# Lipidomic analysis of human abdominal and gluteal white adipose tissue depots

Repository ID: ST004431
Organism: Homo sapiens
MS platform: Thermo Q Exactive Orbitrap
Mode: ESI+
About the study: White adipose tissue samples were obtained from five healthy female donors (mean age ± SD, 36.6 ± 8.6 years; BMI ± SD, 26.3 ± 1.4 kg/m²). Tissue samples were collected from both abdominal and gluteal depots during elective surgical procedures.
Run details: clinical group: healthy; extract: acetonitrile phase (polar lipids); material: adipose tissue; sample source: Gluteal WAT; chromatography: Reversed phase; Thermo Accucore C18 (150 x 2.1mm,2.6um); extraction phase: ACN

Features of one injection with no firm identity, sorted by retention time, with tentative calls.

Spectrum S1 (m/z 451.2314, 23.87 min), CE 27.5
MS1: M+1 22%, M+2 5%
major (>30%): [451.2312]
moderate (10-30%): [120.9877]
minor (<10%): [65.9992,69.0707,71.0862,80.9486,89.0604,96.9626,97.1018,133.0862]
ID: Ion formula C22H36NaO8+; adduct and structure open. Another ion of the same compound would help confirm this.

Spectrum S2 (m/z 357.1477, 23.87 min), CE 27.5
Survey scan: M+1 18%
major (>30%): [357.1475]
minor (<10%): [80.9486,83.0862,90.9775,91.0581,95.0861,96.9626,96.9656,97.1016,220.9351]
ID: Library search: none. Formula: undetermined. By mass alone: 97.1016 C7H13+, 95.0861 C7H11+, 83.0862 C6H11+.

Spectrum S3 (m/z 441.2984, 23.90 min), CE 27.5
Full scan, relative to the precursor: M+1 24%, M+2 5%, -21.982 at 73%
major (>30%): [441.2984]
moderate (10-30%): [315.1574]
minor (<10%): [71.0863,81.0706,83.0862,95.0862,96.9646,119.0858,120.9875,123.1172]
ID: [M+Na]+ of C26H42O4; a weak lead is Diisononyl phthalate, CC(C)CCCCCCOC(=O)c1ccccc1C(=O)OCCCCCCC(C)C or something close to it. Likely class: Benzene and substituted derivatives. A better scan would help confirm this.
Chance of each structure for C26H42O4 [M+Na]+: 0.67 Diisononyl phthalate, CC(C)CCCCCCOC(=O)c1ccccc1C(=O)OCCCCCCC(C)C; 0.07 Bis(3,5,5-trimethylhexyl) phthalate, CC(CCOC(=O)c1ccccc1C(=O)OCCC(C)CC(C)(C)C)CC(C)(C)C; 0.05 Dinonyl phthalate, CCCCCCCCCOC(=O)c1ccccc1C(=O)OCCCCCCCCC; 0.21 other
